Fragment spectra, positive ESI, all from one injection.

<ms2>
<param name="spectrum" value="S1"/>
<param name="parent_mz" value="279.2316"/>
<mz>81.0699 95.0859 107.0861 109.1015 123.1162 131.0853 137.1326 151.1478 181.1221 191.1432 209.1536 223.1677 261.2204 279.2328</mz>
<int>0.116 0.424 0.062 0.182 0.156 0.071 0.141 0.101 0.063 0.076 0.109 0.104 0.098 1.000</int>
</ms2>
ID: Likely the lipid FA 18:3 (C18H30O2, [M+H]+). Eluted at 6.1 min.
Peak assignments: m/z 279.2328 C18H31O2+ (precursor); m/z 261.2204 C18H29O+; m/z 209.1536 C13H21O2+; m/z 191.1432 C13H19O+; m/z 181.1221 C11H17O2+; m/z 151.1478 C11H19+; m/z 137.1326 C10H17+; m/z 131.0853 C10H11+; m/z 123.1162 C9H15+; m/z 109.1015 C8H13+; m/z 107.0861 C8H11+; m/z 95.0859 C7H11+; m/z 81.0699 C6H9+

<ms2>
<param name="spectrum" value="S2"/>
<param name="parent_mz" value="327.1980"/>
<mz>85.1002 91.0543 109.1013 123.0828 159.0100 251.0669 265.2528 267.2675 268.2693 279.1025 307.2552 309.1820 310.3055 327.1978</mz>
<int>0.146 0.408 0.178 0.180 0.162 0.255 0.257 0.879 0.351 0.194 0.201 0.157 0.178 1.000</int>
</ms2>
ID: Ion formula probably C18H31O3S+. A better scan would help confirm this. Eluted at 6.1 min.

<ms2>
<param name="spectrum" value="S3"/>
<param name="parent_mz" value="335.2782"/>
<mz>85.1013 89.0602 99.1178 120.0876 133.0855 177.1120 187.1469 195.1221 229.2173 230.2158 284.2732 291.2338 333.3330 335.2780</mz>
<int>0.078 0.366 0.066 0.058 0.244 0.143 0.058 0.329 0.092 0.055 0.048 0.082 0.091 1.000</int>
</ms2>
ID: [M+H]+ of C18H38O5; a weak lead is 2-[2-[2-(2-decoxyethoxy)ethoxy]ethoxy]ethanol, CCCCCCCCCCOCCOCCOCCOCCO or something close to it. Class: Organooxygen compounds. A better scan would help confirm this. Eluted at 6.1 min.
Structure candidates for C18H38O5 [M+H]+, most likely first: 2-[2-[2-(2-decoxyethoxy)ethoxy]ethoxy]ethanol, CCCCCCCCCCOCCOCCOCCOCCO, p=50%; 2-[2-[2-[2-(3-methylnonoxy)ethoxy]ethoxy]ethoxy]ethanol, CCCCCCC(C)CCOCCOCCOCCOCCO, p=5%; 2-[2-[2-[2-(2-methylnonoxy)ethoxy]ethoxy]ethoxy]ethanol, CCCCCCCC(C)COCCOCCOCCOCCO, p=3%; not listed, p=42%
Peak assignments: m/z 335.2780 C18H39O5+ (precursor); m/z 229.2173 C14H29O2+; m/z 195.1221 C8H19O5+; m/z 99.1178 C7H15+; m/z 85.1013 C6H13+

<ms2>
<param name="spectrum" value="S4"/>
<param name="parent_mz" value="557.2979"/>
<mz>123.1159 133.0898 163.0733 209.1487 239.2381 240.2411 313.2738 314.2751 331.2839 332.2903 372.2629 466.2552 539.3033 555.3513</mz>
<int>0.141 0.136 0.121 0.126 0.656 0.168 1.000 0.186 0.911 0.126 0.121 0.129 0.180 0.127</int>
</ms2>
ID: Tentatively the lipid SQMG 16:0 (C25H48O11S, [M+H]+). Eluted at 6.0 min.
Peak assignments: m/z 331.2839 C19H39O4+; m/z 313.2738 C19H37O3+; m/z 239.2381 C16H31O+; m/z 123.1159 C9H15+

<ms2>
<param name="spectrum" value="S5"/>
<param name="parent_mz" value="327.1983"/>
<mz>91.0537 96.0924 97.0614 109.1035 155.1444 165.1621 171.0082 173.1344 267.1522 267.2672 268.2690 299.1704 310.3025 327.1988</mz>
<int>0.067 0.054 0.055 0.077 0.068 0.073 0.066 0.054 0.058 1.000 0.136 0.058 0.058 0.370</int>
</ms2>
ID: Ion formula probably C18H31O3S+. A better scan would help confirm this. Some main peaks are unassigned, so the spectrum may be mixed. Eluted at 6.2 min.

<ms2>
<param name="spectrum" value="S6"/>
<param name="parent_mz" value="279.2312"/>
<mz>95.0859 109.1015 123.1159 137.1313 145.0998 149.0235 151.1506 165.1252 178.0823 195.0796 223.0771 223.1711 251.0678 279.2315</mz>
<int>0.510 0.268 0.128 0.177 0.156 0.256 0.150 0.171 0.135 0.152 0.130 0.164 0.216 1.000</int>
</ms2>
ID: Tentatively the lipid FA 18:3 (C18H30O2, [M+H]+). Eluted at 6.1 min.

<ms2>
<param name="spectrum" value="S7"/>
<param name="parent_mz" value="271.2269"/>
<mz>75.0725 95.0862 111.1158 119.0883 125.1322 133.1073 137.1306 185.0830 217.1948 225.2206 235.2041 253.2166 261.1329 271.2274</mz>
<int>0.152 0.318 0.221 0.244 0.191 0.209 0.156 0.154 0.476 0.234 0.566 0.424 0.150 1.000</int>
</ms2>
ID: Ion formula C16H31O3+; adduct and structure open. Eluted at 6.1 min.

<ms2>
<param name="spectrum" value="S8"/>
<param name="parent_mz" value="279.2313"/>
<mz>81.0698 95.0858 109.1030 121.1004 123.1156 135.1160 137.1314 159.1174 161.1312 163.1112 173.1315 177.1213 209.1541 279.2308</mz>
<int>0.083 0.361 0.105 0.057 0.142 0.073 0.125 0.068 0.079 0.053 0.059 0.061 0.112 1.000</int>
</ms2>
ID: Ion formula C18H31O2+; adduct and structure open. Class: Fatty Acyls. Eluted at 6.1 min.
Peak assignments: m/z 279.2308 C18H31O2+ (precursor); m/z 209.1541 C13H21O2+; m/z 163.1112 C11H15O+; m/z 137.1314 C10H17+; m/z 135.1160 C10H15+; m/z 121.1004 C9H13+; m/z 95.0858 C7H11+; m/z 81.0698 C6H9+

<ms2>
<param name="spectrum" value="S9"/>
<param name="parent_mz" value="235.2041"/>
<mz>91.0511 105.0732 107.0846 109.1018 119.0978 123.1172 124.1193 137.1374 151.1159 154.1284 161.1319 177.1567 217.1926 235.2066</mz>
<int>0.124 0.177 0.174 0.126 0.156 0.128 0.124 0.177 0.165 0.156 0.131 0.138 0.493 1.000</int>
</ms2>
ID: Precursor loses H2O to 217.1926. Fragments with one fitting formula: 161.1319 C12H17+, 123.1172 C9H15+. Eluted at 6.0 min.

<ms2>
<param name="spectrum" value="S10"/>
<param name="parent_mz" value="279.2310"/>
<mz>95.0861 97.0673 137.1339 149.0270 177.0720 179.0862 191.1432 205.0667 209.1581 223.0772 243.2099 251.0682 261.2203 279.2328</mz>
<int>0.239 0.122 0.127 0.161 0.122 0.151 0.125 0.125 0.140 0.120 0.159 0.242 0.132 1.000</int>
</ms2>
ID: Ion formula C18H31O2+; adduct and structure open. A better scan would help confirm this. Eluted at 6.1 min.

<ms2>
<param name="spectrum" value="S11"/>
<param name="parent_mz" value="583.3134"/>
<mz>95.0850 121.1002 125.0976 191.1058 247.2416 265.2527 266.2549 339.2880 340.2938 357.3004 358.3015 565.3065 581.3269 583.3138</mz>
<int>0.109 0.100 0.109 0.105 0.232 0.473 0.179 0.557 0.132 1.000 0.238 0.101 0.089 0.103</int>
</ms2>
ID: Tentatively the lipid SQMG 18:1 (C27H50O11S, [M+H]+). Eluted at 6.1 min.
Peak assignments: m/z 583.3138 C27H51O11S+ (precursor); m/z 565.3065 C27H49O10S+; m/z 357.3004 C21H41O4+; m/z 339.2880 C21H39O3+; m/z 265.2527 C18H33O+; m/z 247.2416 C18H31+; m/z 191.1058 C12H15O2+; m/z 121.1002 C9H13+; m/z 95.0850 C7H11+

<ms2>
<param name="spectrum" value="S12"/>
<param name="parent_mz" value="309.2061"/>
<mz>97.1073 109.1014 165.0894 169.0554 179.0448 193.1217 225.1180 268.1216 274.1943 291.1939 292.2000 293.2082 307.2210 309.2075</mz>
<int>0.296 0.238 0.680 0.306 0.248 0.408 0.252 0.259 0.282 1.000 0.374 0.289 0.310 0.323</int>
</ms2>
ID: Ion formula C18H29O4+; adduct and structure open. Some main peaks are unassigned, so the spectrum may be mixed. Eluted at 6.1 min.

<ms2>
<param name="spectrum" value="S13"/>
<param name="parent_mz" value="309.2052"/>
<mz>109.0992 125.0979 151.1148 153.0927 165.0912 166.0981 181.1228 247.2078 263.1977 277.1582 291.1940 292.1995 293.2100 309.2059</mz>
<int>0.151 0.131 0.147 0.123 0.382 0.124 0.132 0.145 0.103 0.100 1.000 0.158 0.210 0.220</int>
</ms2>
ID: Ion formula probably C18H29O4+. Eluted at 6.0 min.
Structure candidates for C18H28O4 [M+H]+, most likely first: C=CCC1OC2OC3(C)CCC4C(C)CCC(C1C)C24OO3, p=10%; not listed, p=90%
Peak assignments: m/z 309.2059 C18H29O4+ (precursor); m/z 291.1940 C18H27O3+; m/z 181.1228 C11H17O2+; m/z 166.0981 C10H14O2+•; m/z 165.0912 C10H13O2+

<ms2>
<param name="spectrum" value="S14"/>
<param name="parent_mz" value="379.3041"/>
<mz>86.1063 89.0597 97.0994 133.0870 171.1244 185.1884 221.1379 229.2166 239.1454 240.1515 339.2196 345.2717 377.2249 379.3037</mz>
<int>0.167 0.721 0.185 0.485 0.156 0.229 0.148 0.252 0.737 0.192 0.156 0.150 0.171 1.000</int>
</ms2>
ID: Ion formula probably C20H43O6+. A better scan would help confirm this. Some main peaks are unassigned, so the spectrum may be mixed. Eluted at 6.2 min.

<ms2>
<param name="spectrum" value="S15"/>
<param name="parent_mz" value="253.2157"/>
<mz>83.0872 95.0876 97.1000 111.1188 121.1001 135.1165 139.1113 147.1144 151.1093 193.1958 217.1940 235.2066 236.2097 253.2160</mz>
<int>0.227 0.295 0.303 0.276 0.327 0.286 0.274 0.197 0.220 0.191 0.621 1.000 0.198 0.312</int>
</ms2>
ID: Ion formula C16H29O2+; adduct and structure open. A better scan would help confirm this. Eluted at 6.0 min.

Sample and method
Organism or sample type: Homo sapiens
MS platform: maXis
Preparation in this study: Swab samples extracted and analysed by LC-MS/MS on a maXis QTOF instrument; samples run in 96-well plates.
Material: skin of right hand
Dataset: Amazon skin and environmental samples
